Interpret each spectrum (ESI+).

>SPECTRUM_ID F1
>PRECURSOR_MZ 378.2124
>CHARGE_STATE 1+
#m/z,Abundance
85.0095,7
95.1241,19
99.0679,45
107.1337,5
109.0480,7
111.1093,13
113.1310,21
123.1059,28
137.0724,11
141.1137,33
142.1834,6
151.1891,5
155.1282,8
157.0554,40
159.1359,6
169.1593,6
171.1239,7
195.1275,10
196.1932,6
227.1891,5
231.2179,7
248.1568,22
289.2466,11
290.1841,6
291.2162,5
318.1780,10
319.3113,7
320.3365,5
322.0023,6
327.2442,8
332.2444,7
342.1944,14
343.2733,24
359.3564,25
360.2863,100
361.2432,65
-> Tentative composition C17H32NO8+. A better scan would help confirm this. RT = 7.1 min

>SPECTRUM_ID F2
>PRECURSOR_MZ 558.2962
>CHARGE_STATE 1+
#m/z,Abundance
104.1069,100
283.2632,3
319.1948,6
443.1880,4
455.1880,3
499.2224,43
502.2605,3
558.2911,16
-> Likely the lipid LPC 18:2 (C26H50NO7P, [M+K]+). This ion alone may not settle the call. RT = 6.9 min.
Peak formulas, by exact mass: 104.1069 C5H14NO+; 499.2224 C23H41KO7P+ (C3H9N lost); 558.2911 precursor

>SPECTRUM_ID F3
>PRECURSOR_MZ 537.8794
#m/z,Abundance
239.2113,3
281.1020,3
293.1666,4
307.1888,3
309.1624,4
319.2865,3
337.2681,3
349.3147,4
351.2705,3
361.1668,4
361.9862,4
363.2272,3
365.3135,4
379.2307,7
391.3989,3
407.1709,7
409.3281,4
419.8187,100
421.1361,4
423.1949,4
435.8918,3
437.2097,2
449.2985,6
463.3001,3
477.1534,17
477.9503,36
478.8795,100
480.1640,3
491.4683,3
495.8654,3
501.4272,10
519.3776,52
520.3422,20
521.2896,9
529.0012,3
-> Likely inorganic or metal-containing ion. A better scan would help confirm this. RT = 7.1 min

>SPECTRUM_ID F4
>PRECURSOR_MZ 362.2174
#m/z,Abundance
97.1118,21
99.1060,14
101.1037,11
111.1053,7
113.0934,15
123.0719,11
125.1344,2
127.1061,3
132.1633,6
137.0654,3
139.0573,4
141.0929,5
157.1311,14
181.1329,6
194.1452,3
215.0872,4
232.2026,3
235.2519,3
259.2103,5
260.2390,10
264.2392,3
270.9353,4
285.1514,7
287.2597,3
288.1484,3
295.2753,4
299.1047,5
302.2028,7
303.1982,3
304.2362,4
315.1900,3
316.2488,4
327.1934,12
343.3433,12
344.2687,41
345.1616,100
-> The ion is C17H32NO7+. A better scan would help confirm this. RT = 7.1 min

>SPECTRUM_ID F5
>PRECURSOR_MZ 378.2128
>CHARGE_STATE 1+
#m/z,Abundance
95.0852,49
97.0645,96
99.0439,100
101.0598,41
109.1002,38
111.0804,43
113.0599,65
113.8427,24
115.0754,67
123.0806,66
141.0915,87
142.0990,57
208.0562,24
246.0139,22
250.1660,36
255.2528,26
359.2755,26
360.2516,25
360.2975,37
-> Tentative composition C17H32NO8+. This spectrum alone may not be enough to confirm it. RT = 6.7 min.
Peak formulas, by exact mass: 95.0852 C7H11+; 97.0645 C6H9O+; 99.0439 C5H7O2+; 101.0598 C5H9O2+; 111.0804 C7H11O+; 113.0599 C6H9O2+; 115.0754 C6H11O2+; 123.0806 C8H11O+; 141.0915 C8H13O2+; 250.1660 C11H24NO5+

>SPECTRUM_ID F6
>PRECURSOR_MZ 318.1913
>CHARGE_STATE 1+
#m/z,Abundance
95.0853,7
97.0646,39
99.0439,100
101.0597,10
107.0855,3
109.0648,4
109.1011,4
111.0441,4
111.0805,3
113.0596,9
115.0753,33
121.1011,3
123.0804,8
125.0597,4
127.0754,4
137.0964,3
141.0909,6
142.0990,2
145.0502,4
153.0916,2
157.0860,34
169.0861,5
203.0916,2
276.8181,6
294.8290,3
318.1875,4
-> Ion C15H28NO6+, likely [M+NH4]+ of C15H24O6; structure open. RT = 7.1 min.
Candidates for C15H24O6 [M+NH4]+, with the chance of each: CC=COC1C(C2COC(C)(C)O2)OC2OC(C)(C)OC21 11%; none of these 89%
Peak formulas, by exact mass: 95.0853 C7H11+; 97.0646 C6H9O+; 99.0439 C5H7O2+; 101.0597 C5H9O2+; 113.0596 C6H9O2+; 115.0753 C6H11O2+; 123.0804 C8H11O+; 125.0597 C7H9O2+; 141.0909 C8H13O2+; 145.0502 C6H9O4+; 157.0860 C8H13O3+; 169.0861 C9H13O3+

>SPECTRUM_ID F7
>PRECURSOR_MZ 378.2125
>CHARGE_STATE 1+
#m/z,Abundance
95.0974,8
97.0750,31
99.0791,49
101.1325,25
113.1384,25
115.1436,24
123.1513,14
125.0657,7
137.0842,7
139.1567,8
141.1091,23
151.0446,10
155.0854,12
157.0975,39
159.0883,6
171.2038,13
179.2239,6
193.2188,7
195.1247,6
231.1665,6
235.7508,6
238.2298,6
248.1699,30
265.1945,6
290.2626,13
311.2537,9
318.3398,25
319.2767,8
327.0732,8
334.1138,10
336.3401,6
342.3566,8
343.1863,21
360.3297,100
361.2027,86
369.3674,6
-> Tentative composition C17H32NO8+. A better scan would help confirm this. RT = 7.0 min

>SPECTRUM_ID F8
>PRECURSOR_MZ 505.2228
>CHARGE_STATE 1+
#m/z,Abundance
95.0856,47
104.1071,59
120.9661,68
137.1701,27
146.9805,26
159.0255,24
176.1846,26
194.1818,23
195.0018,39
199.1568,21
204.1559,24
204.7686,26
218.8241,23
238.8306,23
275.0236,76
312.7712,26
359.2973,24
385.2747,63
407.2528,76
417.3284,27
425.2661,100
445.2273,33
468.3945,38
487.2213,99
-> Tentative composition C25H38NaO7S+. RT = 6.8 min

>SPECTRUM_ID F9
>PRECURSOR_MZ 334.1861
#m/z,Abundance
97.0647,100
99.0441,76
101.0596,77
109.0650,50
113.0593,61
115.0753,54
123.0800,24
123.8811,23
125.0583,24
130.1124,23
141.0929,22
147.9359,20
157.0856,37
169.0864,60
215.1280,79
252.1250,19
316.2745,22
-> Ion C15H28NO7+, likely [M+NH4]+ of C15H24O7; structure open. A better scan would help confirm this. RT = 7.0 min.
Peak formulas, by exact mass: 97.0647 C6H9O+; 99.0441 C5H7O2+; 101.0596 C5H9O2+; 109.0650 C7H9O+; 113.0593 C6H9O2+; 115.0753 C6H11O2+; 123.0800 C8H11O+; 157.0856 C8H13O3+; 169.0864 C9H13O3+; 215.1280 C11H19O4+

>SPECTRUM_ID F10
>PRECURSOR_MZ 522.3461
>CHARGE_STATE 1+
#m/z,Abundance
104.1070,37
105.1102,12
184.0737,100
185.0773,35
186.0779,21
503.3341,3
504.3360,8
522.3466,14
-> Likely the lipid LPC 18:2 (C26H50NO7P, [M+H]+). What was isolated is the M+2 isotope of that ion. RT = 6.8 min

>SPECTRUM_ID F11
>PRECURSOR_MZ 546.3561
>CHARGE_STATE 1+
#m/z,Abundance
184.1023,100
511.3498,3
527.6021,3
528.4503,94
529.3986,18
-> Tentative composition C28H53NO7P+. A better scan would help confirm this. RT = 7.1 min

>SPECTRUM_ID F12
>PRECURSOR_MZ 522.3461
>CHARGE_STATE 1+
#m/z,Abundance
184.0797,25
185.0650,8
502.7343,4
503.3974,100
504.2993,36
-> The ion is C26H51NO7P+. What was isolated is the M+2 isotope of that ion. RT = 6.8 min

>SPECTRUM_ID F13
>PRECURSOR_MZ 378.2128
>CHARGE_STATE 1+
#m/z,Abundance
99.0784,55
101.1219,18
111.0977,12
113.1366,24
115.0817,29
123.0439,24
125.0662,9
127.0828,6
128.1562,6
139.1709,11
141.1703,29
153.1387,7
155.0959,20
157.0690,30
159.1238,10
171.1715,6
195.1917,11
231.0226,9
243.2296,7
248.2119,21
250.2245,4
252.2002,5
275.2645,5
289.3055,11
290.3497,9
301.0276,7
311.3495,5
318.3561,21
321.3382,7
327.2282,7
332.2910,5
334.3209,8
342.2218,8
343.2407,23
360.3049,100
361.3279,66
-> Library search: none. No formula scored well. Small ions: 159.1238 C6H15N4O+, 153.1387 C9H17N2+, 123.0439 C7H7O2+. RT = 6.7 min

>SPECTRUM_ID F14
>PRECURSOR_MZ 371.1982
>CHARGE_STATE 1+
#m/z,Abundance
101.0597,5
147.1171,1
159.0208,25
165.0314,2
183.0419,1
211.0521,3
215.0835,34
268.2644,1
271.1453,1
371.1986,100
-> Likely metal adduct ion. RT = 6.6 min

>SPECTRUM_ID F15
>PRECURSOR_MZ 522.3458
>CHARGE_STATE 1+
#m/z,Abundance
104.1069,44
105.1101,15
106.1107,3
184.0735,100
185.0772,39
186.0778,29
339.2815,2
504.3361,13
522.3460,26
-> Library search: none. No formula scored well. Mass differences fit H2O to 504.3361. Small ions: 104.1069 C5H14NO+. Often a marker: 104.1069 (choline); isomers are possible. RT = 7.0 min

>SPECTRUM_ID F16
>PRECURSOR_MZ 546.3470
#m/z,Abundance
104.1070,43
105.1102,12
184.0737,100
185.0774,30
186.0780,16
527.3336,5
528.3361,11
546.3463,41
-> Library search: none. No formula scored well. Mass differences fit H2O to 528.3361. Small ions: 104.1070 C5H14NO+. Often a marker: 104.1070 (choline); isomers are possible. RT = 6.7 min

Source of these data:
Sample origin: Homo sapiens
Acquired on: LTQ Velos ETD
Sample: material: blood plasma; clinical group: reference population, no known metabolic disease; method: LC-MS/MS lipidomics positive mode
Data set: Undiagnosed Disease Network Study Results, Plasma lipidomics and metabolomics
